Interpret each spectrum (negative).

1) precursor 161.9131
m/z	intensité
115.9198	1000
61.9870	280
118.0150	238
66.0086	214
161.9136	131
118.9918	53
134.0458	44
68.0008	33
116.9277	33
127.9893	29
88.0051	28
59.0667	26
Likely inorganic or metal-containing ion. Retention time: 9.3 min. Collision energy 30.

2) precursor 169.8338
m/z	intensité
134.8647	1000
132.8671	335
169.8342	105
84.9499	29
Likely inorganic or metal-containing ion. Retention time: 9.3 min. Collision energy 30.

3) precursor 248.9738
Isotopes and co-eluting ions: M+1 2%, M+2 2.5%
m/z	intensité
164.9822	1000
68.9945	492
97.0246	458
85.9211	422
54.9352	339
Likely inorganic or metal-containing ion. Retention time: 9.3 min. Collision energy 30.

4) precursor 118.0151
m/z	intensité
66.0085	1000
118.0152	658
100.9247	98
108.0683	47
Ion formula probably C3H4NO4-. This scan alone may not settle the call. The spectrum may be mixed. Retention time: 9.3 min. Collision energy 30.

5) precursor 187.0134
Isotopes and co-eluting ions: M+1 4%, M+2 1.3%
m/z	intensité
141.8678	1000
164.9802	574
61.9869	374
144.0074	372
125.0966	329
Likely inorganic or metal-containing ion. Retention time: 9.3 min. Collision energy 30.

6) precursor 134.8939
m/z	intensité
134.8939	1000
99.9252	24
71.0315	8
Likely inorganic or metal-containing ion. This scan alone may not settle the call. Retention time: 9.4 min. Collision energy 30.

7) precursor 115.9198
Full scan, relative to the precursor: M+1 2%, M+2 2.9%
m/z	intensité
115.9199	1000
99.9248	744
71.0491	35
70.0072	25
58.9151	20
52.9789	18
Likely inorganic or metal-containing ion. This scan alone may not settle the call. Retention time: 9.4 min. Collision energy 30.

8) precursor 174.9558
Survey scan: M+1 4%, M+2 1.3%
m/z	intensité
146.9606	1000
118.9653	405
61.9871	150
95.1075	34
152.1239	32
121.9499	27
Likely inorganic or metal-containing ion. Retention time: 9.4 min. Collision energy 30.

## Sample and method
Species: Homo sapiens
Acquired on: Thermo Q Exactive Orbitrap
Preparation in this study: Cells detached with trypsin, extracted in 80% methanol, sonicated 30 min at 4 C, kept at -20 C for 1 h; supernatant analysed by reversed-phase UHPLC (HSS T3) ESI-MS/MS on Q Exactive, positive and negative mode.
Material: cultured cells
Strain: T24 bladder cancer cell line
Time: 24 h
Method: negative mode, reversed phase
Sample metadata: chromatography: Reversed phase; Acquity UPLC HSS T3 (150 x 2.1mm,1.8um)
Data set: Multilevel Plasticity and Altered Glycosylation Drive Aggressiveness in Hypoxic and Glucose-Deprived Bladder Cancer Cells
